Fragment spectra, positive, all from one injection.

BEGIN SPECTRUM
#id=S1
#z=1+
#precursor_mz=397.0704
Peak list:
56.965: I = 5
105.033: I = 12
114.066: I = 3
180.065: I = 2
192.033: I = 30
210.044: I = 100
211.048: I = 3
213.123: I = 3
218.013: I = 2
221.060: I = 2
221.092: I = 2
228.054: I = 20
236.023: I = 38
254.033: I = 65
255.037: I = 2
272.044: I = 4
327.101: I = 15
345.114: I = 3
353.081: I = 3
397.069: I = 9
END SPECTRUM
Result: Formula candidates: C16H17N2O8S+, score 0.30. Retention 76 s.

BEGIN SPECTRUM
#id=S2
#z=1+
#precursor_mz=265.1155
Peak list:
69.034: I = 21 "C4H5O+"
70.029: I = 10 "C3H4NO+"
81.034: I = 12 "C5H5O+"
84.081: I = 26 "C5H10N+"
86.060: I = 29 "C4H8NO+"
86.096: I = 16 "C5H12N+"
91.054: I = 11 "C7H7+"
97.065: I = 6 "C6H9O+"
105.033: I = 86 "C7H5O+"
109.065: I = 17 "C7H9O+"
114.066: I = 100
120.081: I = 90 "C8H10N+"
122.071: I = 6
128.070: I = 15 "C6H10NO2+"
130.050: I = 22 "C5H8NO3+"
131.045: I = 6 "C4H7N2O3+"
136.076: I = 15 "C8H10NO+"
144.992: I = 16
151.111: I = 7 "C10H15O+"
152.032: I = 6 "C5H7NNaO3+"
163.003: I = 36
166.049: I = 13 "C8H8NO3+ loss of C3H10NNaO"
169.058: I = 15 "C5H10N2NaO3+ loss of C6H8O"
177.054: I = 17 "C10H9O3+ loss of CH9N2NaO"
188.034: I = 18
198.050: I = 24
248.091: I = 43
265.116: I = 86 "C11H18N2NaO4+ precursor"
END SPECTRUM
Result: Likely formula C11H18N2O4 ([M+Na]+, ion C11H18N2NaO4+). A better scan would help confirm this. Retention 77 s.

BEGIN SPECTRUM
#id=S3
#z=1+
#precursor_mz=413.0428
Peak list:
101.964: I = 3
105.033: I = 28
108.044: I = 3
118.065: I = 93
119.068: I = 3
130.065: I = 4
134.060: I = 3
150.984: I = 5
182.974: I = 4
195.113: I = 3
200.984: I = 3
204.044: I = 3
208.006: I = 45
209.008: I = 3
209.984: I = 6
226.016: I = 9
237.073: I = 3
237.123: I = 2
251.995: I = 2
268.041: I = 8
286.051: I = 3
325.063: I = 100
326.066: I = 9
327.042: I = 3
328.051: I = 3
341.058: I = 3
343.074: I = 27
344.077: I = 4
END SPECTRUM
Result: Reads as iron adduct ion (FeC18H17N2O6+). Retention 77 s.

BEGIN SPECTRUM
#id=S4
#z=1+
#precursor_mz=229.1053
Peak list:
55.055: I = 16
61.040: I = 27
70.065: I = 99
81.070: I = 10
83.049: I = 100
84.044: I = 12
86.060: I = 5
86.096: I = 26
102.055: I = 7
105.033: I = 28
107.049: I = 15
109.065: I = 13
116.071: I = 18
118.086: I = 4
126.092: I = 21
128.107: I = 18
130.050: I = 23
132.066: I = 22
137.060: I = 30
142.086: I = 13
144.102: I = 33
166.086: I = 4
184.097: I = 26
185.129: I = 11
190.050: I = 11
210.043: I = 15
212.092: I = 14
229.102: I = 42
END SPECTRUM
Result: Fragments with one fitting formula: 126.092 C7H12NO+, 109.065 C7H9O+, 107.049 C7H7O+, 86.096 C5H12N+, 84.044 C4H6NO+, 83.049 C5H7O+, 81.070 C6H9+, 70.065 C4H8N+, 55.055 C4H7+. Possible markers: 86.096 (leucine or isoleucine immonium), 70.065 (proline immonium). Retention 78 s.

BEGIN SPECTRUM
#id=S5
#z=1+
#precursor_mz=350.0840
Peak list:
71.049: I = 2
84.045: I = 3
84.081: I = 2
85.029: I = 7 "C4H5O2+"
86.096: I = 3
99.044: I = 18 "C5H7O2+"
105.033: I = 4 "C7H5O+"
114.066: I = 17
119.086: I = 2
122.027: I = 2
126.022: I = 7
127.039: I = 47 "C6H7O3+"
130.050: I = 13 "C5H8NO3+"
137.060: I = 3
139.076: I = 3
141.018: I = 4
146.060: I = 12 "C9H8NO+"
154.087: I = 2
174.053: I = 100 "C8H9NNaO2+"
175.042: I = 18
189.091: I = 2
199.022: I = 4
218.104: I = 4
237.088: I = 2
256.033: I = 3
259.069: I = 9
271.055: I = 13
350.087: I = 8 "C14H17NNaO8+ precursor"
END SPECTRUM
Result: [M+Na]+ of C14H17NO8; a weak lead is Acetaminophen glucuronide, CC(=O)Nc1ccc(OC2OC(C(=O)O)C(O)C(O)C2O)cc1 or something close to it. Retention 78 s.
Ranked candidates for C14H17NO8 [M+Na]+: Acetaminophen glucuronide, CC(=O)Nc1ccc(OC2OC(C(=O)O)C(O)C(O)C2O)cc1, p=54%; other, p=46%

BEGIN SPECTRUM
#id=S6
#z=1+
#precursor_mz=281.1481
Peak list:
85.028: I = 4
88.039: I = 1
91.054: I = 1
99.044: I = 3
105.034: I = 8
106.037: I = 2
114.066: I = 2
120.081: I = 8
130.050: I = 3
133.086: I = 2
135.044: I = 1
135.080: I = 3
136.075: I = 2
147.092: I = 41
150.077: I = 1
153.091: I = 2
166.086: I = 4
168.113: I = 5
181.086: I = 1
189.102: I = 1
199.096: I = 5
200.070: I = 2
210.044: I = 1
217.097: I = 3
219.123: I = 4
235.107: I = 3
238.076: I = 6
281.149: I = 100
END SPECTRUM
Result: Fragments with one fitting formula: 147.092 C9H11N2+, 135.080 C9H11O+, 133.086 C6H13O3+, 130.050 C5H8NO3+, 120.081 C8H10N+, 114.066 C4H8N3O+, 99.044 C5H7O2+, 85.028 C4H5O2+. Possible markers: 120.081 (phenylalanine immonium). Retention 80 s.

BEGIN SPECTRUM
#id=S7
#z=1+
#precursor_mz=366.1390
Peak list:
61.040: I = 62
72.081: I = 2
81.070: I = 19 "C6H9+"
85.028: I = 6 "C4H5O2+"
88.039: I = 6
105.033: I = 3
109.065: I = 24 "C7H9O+"
111.044: I = 3
114.066: I = 15
122.027: I = 2
122.071: I = 3
127.075: I = 21 "C7H11O2+"
130.050: I = 12
137.060: I = 94 "C8H9O2+"
138.063: I = 2
155.070: I = 57 "C8H11O3+"
156.075: I = 2
157.076: I = 8
167.070: I = 18 "C9H11O3+"
171.076: I = 2
173.081: I = 100 "C8H13O4+"
174.085: I = 7
190.087: I = 6 "C11H12NO2+"
191.068: I = 3
203.082: I = 19
209.080: I = 12 "C11H13O4+"
220.043: I = 6
227.091: I = 15 "C11H15O5+"
END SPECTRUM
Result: Likely formula C14H20O10 ([M+NH4]+, ion C14H24NO10+). Retention 81 s.

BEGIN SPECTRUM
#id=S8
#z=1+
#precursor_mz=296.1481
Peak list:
60.081: I = 12 "C3H10N+"
84.044: I = 5 "C4H6NO+"
85.028: I = 100 "C4H5O2+"
102.055: I = 4
107.049: I = 9 "C7H7O+"
120.081: I = 21 "C8H10N+"
121.084: I = 3
135.044: I = 3
144.102: I = 4
166.086: I = 11 "C9H12NO2+"
237.076: I = 7 "C12H13O5+ loss of C3H9N"
296.149: I = 37 "C15H22NO5+ precursor"
END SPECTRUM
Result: Likely formula C15H21NO5 ([M+H]+, ion C15H22NO5+). Retention 81 s.
Ranked candidates for C15H21NO5 [M+H]+: 4-hydroxyphenylacetoylcarnitine, C[N+](C)(C)CC(CC(=O)[O-])OC(=O)Cc1ccc(O)cc1, p=25%; other, p=75%

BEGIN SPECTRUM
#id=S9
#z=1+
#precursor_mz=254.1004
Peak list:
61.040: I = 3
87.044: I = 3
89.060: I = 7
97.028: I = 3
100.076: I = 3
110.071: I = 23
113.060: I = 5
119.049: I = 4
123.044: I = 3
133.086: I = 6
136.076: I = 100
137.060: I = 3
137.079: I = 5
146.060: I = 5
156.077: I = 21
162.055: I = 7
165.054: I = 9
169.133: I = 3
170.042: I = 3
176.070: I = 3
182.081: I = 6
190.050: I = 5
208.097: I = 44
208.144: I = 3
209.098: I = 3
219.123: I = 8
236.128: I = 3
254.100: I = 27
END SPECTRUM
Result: Fragments with one fitting formula: 136.076 C8H10NO+, 133.086 C6H13O3+, 113.060 C6H9O2+, 110.071 C5H8N3+, 89.060 C4H9O2+. Possible markers: 136.076 (tyrosine immonium), 110.071 (histidine immonium). Retention 82 s.

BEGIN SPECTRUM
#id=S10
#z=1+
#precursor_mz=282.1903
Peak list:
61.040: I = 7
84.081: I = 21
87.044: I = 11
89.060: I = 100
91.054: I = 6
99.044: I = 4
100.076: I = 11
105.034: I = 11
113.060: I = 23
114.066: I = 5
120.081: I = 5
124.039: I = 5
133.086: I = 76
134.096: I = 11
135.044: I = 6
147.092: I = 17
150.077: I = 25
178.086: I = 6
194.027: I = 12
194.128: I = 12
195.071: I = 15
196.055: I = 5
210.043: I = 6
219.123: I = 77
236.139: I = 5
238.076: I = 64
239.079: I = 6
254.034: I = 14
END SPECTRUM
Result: Fragments with one fitting formula: 150.077 C6H8N5+, 134.096 C9H12N+, 133.086 C6H13O3+, 120.081 C8H10N+, 100.076 C5H10NO+, 91.054 C7H7+, 89.060 C4H9O2+, 84.081 C5H10N+. Possible markers: 133.086 (polyethylene glycol unit), 89.060 (polyethylene glycol unit), 84.081 (lysine or pipecolate immonium). Formula candidates: C12H28NO6+, score 0.20. Retention 83 s.

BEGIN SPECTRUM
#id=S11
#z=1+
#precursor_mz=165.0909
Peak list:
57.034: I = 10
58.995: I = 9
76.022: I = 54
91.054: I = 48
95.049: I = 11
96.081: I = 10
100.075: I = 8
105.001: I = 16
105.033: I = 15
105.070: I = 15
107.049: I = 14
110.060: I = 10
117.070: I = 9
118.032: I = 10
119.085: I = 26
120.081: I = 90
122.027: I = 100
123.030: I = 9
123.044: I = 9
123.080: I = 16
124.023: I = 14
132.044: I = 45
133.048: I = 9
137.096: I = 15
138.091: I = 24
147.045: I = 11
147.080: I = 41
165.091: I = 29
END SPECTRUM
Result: Precursor loses H2O to 147.080, C2H2O to 123.080, CH2O2 to 119.085, C2H4O2 to 105.070. Fragments with one fitting formula: 137.096 C9H13O+, 123.044 C7H7O2+, 120.081 C8H10N+, 119.085 C9H11+, 117.070 C9H9+, 110.060 C6H8NO+, 107.049 C7H7O+, 105.070 C8H9+, 96.081 C6H10N+, 95.049 C6H7O+, 91.054 C7H7+, 57.034 C3H5O+. Possible markers: 120.081 (phenylalanine immonium), 91.054 (benzyl or tropylium). Retention 83 s.

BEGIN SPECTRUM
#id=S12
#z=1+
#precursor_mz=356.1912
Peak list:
61.040: I = 2
85.028: I = 4 "C4H5O2+"
103.039: I = 28 "C4H7O3+"
103.075: I = 2
105.033: I = 7 "C7H5O+"
114.066: I = 40
132.044: I = 21
141.018: I = 11 "C6H5O4+"
146.060: I = 40
149.047: I = 4
163.086: I = 4
164.071: I = 100 "C9H10NO2+"
176.071: I = 9 "C10H10NO2+"
180.065: I = 5 "C9H10NO3+"
181.083: I = 8
181.097: I = 7
188.070: I = 9 "C11H10NO2+"
191.091: I = 4 "C8H15O5+"
206.081: I = 7
229.073: I = 11
230.081: I = 5
260.091: I = 6
265.128: I = 11 "C11H21O7+ loss of C3H9NO2"
304.080: I = 6
322.091: I = 4
340.104: I = 8
356.190: I = 2 "C14H30NO9+ precursor"
END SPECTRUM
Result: Ion formula probably C14H30NO9+. A better scan would help confirm this. Retention 84 s.

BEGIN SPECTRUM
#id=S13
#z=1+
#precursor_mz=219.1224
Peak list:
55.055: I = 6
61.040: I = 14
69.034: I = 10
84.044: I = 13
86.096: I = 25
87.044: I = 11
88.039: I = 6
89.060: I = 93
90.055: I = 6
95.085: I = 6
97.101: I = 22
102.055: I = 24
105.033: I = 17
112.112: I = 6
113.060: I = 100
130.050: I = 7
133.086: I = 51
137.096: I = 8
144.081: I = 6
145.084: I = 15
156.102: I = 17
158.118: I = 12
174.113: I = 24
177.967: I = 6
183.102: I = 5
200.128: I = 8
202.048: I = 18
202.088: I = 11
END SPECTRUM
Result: Fragments with one fitting formula: 174.113 C8H16NO3+, 158.118 C8H16NO2+, 156.102 C8H14NO2+, 144.081 C10H10N+, 133.086 C6H13O3+, 113.060 C6H9O2+, 112.112 C7H14N+, 97.101 C7H13+, 95.085 C7H11+, 89.060 C4H9O2+, 87.044 C4H7O2+, 86.096 C5H12N+, 84.044 C4H6NO+, 69.034 C4H5O+, 55.055 C4H7+. Possible markers: 133.086 (polyethylene glycol unit), 89.060 (polyethylene glycol unit), 86.096 (leucine or isoleucine immonium). Retention 84 s.

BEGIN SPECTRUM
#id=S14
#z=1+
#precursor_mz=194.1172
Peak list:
58.066: I = 16 "C3H8N+"
61.040: I = 9
70.065: I = 6 "C4H8N+"
89.060: I = 13
91.054: I = 7 "C7H7+"
105.033: I = 12 "C7H5O+ loss of C4H11NO"
105.070: I = 9 "C8H9+ loss of C3H7NO2"
107.049: I = 5 "C7H7O+ loss of C4H9NO"
120.044: I = 35 "C7H6NO+ loss of C4H10O"
122.060: I = 12 "C7H8NO+ loss of C4H8O"
125.059: I = 6 "C7H9O2+ loss of C4H7N"
133.064: I = 5 "C9H9O+ loss of C2H7NO"
133.101: I = 35 "C10H13+ loss of CH3NO2"
134.060: I = 13 "C8H8NO+ loss of C3H8O"
134.105: I = 10
135.044: I = 52 "C8H7O2+ loss of C3H9N"
138.066: I = 5
146.060: I = 19 "C9H8NO+ loss of C2H8O"
147.063: I = 100
148.066: I = 12
148.076: I = 4 "C9H10NO+ loss of C2H6O"
149.059: I = 5 "C9H9O2+ loss of C2H7N"
149.107: I = 5
153.055: I = 11
166.087: I = 4 "C9H12NO2+ loss of C2H4"
177.054: I = 4
177.102: I = 4
194.117: I = 90 "C11H16NO2+ precursor"
END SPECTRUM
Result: Likely formula C11H15NO2 ([M+H]+, ion C11H16NO2+). Retention 84 s.

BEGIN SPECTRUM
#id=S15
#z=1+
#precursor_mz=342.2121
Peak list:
85.028: I = 7 "C4H5O2+"
87.044: I = 20 "C4H7O2+"
89.060: I = 56 "C4H9O2+"
103.039: I = 100 "C4H7O3+"
105.034: I = 22 "C7H5O+"
131.070: I = 22 "C6H11O3+"
133.086: I = 40 "C6H13O3+"
144.081: I = 6 "C10H10N+"
147.064: I = 21 "C6H11O4+"
148.039: I = 14 "C8H6NO2+"
163.076: I = 22 "C10H11O2+"
163.097: I = 7 "C7H15O4+"
164.070: I = 27 "C9H10NO2+"
165.074: I = 21
166.086: I = 13 "C9H12NO2+"
167.069: I = 12 "C9H11O3+"
175.096: I = 19 "C8H15O4+"
177.112: I = 15 "C8H17O4+"
191.091: I = 13
193.061: I = 13
251.148: I = 7 "C11H23O6+ loss of C3H9NO2"
258.025: I = 7
261.123: I = 41
269.160: I = 6 "C11H25O7+ loss of C3H7NO"
279.144: I = 7 "C12H23O7+ loss of C2H9NO"
283.164: I = 6
297.154: I = 62 "C12H25O8+ loss of C2H7N"
307.128: I = 12
END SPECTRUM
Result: Ion formula probably C14H32NO8+. Retention 84 s.
Ranked candidates for C14H28O8 [M+NH4]+: formylmethyl hexaethylene glycol, O=CCOCCOCCOCCOCCOCCOCCO, p=13%; other, p=87%

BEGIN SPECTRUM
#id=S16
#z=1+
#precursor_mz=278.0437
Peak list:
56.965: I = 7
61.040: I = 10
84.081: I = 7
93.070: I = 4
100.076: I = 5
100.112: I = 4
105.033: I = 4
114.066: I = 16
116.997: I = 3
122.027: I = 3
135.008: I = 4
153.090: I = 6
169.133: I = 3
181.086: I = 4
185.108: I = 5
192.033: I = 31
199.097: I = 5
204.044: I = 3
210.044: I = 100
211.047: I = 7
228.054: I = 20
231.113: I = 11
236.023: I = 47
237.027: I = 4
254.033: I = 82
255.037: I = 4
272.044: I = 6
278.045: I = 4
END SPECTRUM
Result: Fragments with one fitting formula: 114.066 C4H8N3O+, 100.076 C5H10NO+, 84.081 C5H10N+. Retention 85 s.

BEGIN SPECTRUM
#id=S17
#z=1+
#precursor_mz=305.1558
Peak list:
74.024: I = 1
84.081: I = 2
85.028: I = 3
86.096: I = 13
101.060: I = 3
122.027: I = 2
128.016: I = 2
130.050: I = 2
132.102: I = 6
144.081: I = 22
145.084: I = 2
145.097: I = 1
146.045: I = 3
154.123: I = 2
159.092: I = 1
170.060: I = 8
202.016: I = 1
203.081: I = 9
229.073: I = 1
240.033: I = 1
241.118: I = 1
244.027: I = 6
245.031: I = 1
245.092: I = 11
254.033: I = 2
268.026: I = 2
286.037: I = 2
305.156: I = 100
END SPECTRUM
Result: Fragments with one fitting formula: 101.060 C5H9O2+, 86.096 C5H12N+, 85.028 C4H5O2+, 84.081 C5H10N+. Possible markers: 86.096 (leucine or isoleucine immonium). Retention 85 s.

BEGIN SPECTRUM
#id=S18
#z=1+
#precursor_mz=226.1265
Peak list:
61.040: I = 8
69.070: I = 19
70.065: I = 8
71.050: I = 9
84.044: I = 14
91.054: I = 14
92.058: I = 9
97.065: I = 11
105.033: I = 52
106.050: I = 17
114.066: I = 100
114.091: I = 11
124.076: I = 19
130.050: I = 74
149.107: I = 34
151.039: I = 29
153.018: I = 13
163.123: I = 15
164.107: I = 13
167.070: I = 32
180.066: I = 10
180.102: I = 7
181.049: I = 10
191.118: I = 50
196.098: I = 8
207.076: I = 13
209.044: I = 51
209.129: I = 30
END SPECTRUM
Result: Fragments with one fitting formula: 163.123 C10H15N2+, 149.107 C9H13N2+, 124.076 C7H10NO+, 114.091 C6H12NO+, 114.066 C4H8N3O+, 106.050 C3H8NO3+, 97.065 C6H9O+, 91.054 C7H7+, 84.044 C4H6NO+, 71.050 C4H7O+, 70.065 C4H8N+, 69.070 C5H9+. Retention 86 s.

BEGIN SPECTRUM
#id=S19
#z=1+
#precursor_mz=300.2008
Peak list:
57.034: I = 7 "C3H5O+"
60.081: I = 4
61.040: I = 4
84.081: I = 3
85.028: I = 14 "C4H5O2+"
86.096: I = 7
89.060: I = 100 "C4H9O2+"
93.070: I = 3
113.071: I = 9
115.050: I = 3
130.065: I = 3
133.086: I = 50 "C6H13O3+"
139.075: I = 21 "C8H11O2+"
141.066: I = 12
155.118: I = 10
169.061: I = 5
177.112: I = 13
182.117: I = 6 "C10H16NO2+"
183.113: I = 13
184.043: I = 6
195.123: I = 5 "C8H19O5+"
197.128: I = 3
210.043: I = 3
239.149: I = 3
241.108: I = 4
254.033: I = 6
254.149: I = 5
283.175: I = 34 "C12H27O7+ loss of NH3"
END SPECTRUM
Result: Ion formula probably C12H30NO7+. A better scan would help confirm this. Retention 87 s.
Ranked candidates for C12H26O7 [M+NH4]+: Hexaethylene glycol, OCCOCCOCCOCCOCCOCCO, p=29%; COC(COCCOCCOCC(OC)OC)OC, p=3%; other, p=68%

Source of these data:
Organism or sample type: Homo sapiens
Mass spectrometer: Q Exactive
Material: urine
Method: C18 RP-UHPLC, positive mode, Q Exactive
Title: IIN - Seed Urine Data
Tags: Urine, Diabetes, Human
Accession: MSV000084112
